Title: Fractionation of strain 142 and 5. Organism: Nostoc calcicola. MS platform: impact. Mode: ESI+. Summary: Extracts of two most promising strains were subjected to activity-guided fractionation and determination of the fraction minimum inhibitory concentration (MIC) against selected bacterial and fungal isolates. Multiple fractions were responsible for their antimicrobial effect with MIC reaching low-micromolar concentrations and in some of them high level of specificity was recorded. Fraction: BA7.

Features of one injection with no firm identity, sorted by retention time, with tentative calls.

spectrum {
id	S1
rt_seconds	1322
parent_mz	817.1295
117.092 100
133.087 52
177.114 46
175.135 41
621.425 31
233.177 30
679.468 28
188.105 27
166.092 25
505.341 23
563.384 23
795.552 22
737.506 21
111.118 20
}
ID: By mass alone: 111.118 C8H15+. No formula scored well. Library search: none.

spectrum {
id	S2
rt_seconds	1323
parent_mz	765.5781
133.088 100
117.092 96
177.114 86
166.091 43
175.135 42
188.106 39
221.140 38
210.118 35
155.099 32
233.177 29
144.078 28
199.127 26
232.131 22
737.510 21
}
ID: No formula scored well. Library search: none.

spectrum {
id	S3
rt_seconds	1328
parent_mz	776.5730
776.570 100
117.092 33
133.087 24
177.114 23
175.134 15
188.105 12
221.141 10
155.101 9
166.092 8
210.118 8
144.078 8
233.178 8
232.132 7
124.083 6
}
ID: No formula scored well. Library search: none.

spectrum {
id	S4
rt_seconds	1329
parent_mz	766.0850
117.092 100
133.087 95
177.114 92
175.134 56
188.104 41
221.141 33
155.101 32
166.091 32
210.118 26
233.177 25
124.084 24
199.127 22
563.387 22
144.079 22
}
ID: No formula scored well. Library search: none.

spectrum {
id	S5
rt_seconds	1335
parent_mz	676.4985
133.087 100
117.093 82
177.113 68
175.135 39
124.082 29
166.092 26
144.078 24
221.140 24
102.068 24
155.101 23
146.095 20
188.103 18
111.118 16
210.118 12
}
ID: By mass alone: 111.118 C8H15+. No formula scored well. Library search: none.

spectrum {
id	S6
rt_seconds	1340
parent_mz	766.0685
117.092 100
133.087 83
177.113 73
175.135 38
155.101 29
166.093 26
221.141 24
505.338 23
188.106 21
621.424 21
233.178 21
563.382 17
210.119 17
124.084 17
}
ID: No formula scored well. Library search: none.

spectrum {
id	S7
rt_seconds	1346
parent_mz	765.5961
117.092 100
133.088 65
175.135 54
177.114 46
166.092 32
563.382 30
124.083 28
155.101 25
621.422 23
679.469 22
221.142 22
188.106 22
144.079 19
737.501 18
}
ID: No formula scored well. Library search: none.

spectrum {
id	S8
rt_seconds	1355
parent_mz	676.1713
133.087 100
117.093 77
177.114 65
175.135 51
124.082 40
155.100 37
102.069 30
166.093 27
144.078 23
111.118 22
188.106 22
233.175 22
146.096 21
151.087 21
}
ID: By mass alone: 111.118 C8H15+. No formula scored well. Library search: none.

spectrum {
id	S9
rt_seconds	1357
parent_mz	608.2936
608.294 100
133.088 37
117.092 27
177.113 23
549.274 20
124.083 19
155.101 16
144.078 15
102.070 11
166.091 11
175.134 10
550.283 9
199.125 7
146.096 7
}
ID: No formula scored well. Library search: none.

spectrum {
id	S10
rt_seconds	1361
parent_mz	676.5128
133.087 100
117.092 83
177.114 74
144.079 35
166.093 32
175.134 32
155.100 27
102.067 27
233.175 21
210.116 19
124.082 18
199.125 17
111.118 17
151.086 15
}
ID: By mass alone: 111.118 C8H15+. No formula scored well. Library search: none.

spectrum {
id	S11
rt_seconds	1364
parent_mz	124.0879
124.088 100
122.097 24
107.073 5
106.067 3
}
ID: Best ion formula, uncertain: C6H10N3+. This spectrum alone may not be enough to confirm it.

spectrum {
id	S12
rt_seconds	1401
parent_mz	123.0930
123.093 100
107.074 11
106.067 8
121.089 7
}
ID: Best ion formula, uncertain: C7H11N2+.
Fragment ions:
  106.067 C7H8N+ (loss of NH3)

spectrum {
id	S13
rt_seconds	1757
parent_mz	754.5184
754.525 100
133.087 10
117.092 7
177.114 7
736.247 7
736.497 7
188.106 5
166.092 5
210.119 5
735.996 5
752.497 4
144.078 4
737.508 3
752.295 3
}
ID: No formula scored well. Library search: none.

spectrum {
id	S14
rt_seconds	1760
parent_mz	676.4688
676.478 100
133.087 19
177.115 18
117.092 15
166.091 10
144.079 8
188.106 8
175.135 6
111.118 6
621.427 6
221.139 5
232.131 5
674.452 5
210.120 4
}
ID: By mass alone: 111.118 C8H15+. No formula scored well. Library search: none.

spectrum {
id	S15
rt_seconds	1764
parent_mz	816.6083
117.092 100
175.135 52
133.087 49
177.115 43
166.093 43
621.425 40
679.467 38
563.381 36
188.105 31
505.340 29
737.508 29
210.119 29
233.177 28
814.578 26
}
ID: No formula scored well. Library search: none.

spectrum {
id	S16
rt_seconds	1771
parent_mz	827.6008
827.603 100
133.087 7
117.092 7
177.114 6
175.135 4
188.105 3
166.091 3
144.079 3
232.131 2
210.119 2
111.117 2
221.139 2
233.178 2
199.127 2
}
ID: By mass alone: 111.117 C8H15+. No formula scored well. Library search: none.

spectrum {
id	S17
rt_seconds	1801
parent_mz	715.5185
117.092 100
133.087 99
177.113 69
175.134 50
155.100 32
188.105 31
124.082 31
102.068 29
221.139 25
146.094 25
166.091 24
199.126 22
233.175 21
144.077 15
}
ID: Best ion formula, uncertain: C36H75O13+.
Fragment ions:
  117.092 C6H13O2+
  175.134 C9H19O3+
  233.175 C12H25O4+

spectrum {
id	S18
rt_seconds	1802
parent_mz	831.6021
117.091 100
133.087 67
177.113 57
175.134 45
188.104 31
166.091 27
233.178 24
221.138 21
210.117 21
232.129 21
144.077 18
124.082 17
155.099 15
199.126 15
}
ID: Best ion formula, uncertain: C42H87O15+. This scan alone may not settle the call.
Fragment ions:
  117.091 C6H13O2+
  175.134 C9H19O3+
  233.178 C12H25O4+
Chance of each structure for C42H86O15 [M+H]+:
  0.11 CC(O)COC(C)COC(C)COC(C)COC(C)COC(C)COC(C)COC(C)COC(C)COC(C)COC(C)COC(C)COC(C)COC(C)CO
  0.89 other
